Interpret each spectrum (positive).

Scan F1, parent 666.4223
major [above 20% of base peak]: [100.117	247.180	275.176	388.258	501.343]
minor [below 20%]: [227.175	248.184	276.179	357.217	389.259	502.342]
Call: C37H56N5O6+; most likely C37H55N5O6 as [M+H]+. No structure assigned. Class: Carboxylic acids and derivatives. (p = 0.81). Eluted at 4.5 min.
Fragment ions: 275.176: C16H23N2O2+ | 388.258: C17H34N5O5+

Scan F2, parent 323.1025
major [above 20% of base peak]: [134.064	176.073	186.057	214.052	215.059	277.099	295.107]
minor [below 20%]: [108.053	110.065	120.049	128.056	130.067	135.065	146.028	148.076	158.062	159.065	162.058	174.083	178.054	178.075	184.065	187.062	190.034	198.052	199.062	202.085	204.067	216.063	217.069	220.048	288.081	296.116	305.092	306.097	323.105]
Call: C18H15N2O4+; most likely C18H14N2O4 as [M+H]+. No structure assigned. (p = 0.78). Eluted at 4.5 min.
Fragment ions: 130.067: C9H8N+ | 148.076: C9H10NO+ | 158.062: C10H8NO+ | 176.073: C10H10NO2+ | 186.057: C11H8NO2+ | 204.067: C11H10NO3+ | 214.052: C12H8NO3+ | 277.099: C17H13N2O2+ (loss of CH2O2) | 295.107: C17H15N2O3+ (loss of CO) | 305.092: C18H13N2O3+ (loss of H2O) | 323.105: C18H15N2O4+ precursor

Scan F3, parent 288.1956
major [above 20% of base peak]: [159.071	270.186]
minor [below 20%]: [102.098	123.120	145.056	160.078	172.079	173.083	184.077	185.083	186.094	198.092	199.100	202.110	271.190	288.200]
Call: Losses from the precursor: H2O to 270.186. Formula candidates: C18H26NO2+, score 0.60. The first would be C18H25NO2 as [M+H]+. Eluted at 4.6 min.

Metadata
Organism or sample type: Trachymyrmex septentrionalis
Mass spectrometer: impact
Study design: Extracts of Trachymyrmex septentrionalis fungus garden and ants (adults, and treated groups) colonized or treated with three Trichoderma strains, compared with PBS control. The design aims to profile metabolites produced by Trichoderma in fungus gardens.
Extract: dichloromethane-methanol 2:1
Treatment: control (PBS)
Data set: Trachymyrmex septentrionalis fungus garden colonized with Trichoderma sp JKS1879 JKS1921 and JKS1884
